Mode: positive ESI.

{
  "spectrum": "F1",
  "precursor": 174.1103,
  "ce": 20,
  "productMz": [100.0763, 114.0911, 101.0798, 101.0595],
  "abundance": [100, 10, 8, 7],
  "ann": ["C5H10NO+ (C3H6O2 lost)", "C6H12NO+ (C2H4O2 lost)", "", "C5H9O2+ (C3H7NO lost)"]
}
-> Likely formula C8H15NO3 ([M+H]+, ion C8H16NO3+). A better scan would help confirm this. RT = 234 s

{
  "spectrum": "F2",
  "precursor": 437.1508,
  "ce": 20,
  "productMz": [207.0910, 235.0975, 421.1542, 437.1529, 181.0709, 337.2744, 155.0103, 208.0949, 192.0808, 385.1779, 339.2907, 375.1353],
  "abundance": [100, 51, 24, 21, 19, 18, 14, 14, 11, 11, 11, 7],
  "ann": ["", "", "", "C22H22ClN6O2+ (precursor)", "C7H9N4O2+", "", "C5H4ClN4+", "", "", "C22H21N6O+ (HClO lost)", "", ""]
}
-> Likely Losartan carboxylic acid, CCCCc1nc(Cl)c(C(=O)O)n1Cc1ccc(-c2ccccc2-c2nn[nH]n2)cc1 (C22H21ClN6O2, [M+H]+). RT = 244 s.
Ranked candidates for C22H21ClN6O2 [M+H]+: Losartan carboxylic acid, CCCCc1nc(Cl)c(C(=O)O)n1Cc1ccc(-c2ccccc2-c2nn[nH]n2)cc1: 71%; not listed: 29%

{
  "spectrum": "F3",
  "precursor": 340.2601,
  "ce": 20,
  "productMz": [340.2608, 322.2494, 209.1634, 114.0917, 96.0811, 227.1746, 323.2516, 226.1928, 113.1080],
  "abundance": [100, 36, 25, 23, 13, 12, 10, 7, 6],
  "ann": ["C18H34N3O3+ (precursor)", "C18H32N3O2+ (H2O lost)", "C12H21N2O+", "C6H12NO+", "C6H10N+", "C12H23N2O2+", "", "C12H24N3O+", "C6H13N2+"]
}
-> Likely O=C1CCCCCNC(=O)CCCCCNC(=O)CCCCCN1 (C18H33N3O3, [M+H]+). Class: Lactams. RT = 260 s.
Ranked candidates for C18H33N3O3 [M+H]+: O=C1CCCCCNC(=O)CCCCCNC(=O)CCCCCN1: 75%; not listed: 25%

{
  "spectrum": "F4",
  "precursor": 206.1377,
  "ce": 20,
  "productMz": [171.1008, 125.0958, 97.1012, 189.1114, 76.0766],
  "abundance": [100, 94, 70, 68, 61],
  "ann": ["C9H15O3+ (H2O + NH3 lost)", "C8H13O+ (CH7NO3 lost)", "C7H13+", "C9H17O4+ (NH3 lost)", ""]
}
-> Tentative composition C9H20NO4+. The call may need more than this one scan. RT = 261 s

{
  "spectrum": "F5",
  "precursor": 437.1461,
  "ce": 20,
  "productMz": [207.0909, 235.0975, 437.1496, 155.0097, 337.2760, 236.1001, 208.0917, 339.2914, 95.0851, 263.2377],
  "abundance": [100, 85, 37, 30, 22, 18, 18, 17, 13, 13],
  "ann": ["", "", "C22H22ClN6O2+ (precursor)", "", "", "", "", "", "C7H11+", ""]
}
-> Likely Losartan carboxylic acid, CCCCc1nc(Cl)c(C(=O)O)n1Cc1ccc(-c2ccccc2-c2nn[nH]n2)cc1 (C22H21ClN6O2, [M+H]+). RT = 263 s.
Ranked candidates for C22H21ClN6O2 [M+H]+: Losartan carboxylic acid, CCCCc1nc(Cl)c(C(=O)O)n1Cc1ccc(-c2ccccc2-c2nn[nH]n2)cc1: 73%; not listed: 27%

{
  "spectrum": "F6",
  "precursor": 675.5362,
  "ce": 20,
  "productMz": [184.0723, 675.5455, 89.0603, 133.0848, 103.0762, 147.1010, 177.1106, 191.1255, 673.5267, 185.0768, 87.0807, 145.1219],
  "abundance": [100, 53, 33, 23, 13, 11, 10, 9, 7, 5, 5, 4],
  "ann": ["C5H15NO4P+", "C37H76N2O6P+ (precursor)", "", "", "C5H11O2+", "C7H15O3+", "", "", "", "", "C5H11O+", "C8H17O2+"]
}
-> Probably SM 32:1;O2, C37H75N2O6P, as [M+H]+. The spectrum may be mixed. RT = 333 s

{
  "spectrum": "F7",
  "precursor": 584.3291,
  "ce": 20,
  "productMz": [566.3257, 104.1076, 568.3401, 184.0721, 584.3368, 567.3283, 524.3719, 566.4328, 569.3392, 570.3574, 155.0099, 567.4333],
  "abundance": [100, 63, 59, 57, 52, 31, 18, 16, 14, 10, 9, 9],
  "ann": ["C30H49NO7P+ (H2O lost)", "C5H14NO+", "", "C5H15NO4P+", "C30H51NO8P+ (precursor)", "", "", "", "", "", "C3H8O5P+", ""]
}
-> Likely formula C30H50NO8P ([M+H]+, ion C30H51NO8P+). Class: Glycerophospholipids. RT = 339 s

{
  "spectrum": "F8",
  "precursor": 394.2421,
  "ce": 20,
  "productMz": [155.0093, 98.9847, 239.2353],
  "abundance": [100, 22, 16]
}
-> Composition C19H38O6P+; not identified further. What was isolated is the M+1 isotope of that ion. RT = 368 s

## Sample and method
Species: Homo sapiens
Mass spectrometer: Bruker Impact II QqTOF
Preparation in this study: Serum extracted with methanol and methyl tert-butyl ether, polar phase reconstituted in acetonitrile/water; HILIC (SeQuant ZIC-pHILIC) LC-MS/MS on Bruker Impact II QqTOF, data-dependent acquisition, positive mode.
Material: serum
Clinical group: compensated NAFLD-related cirrhosis
Method: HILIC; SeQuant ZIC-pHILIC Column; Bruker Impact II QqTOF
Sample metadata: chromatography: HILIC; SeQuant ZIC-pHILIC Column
Project: Cirrhosis-related metabolomics study
Repository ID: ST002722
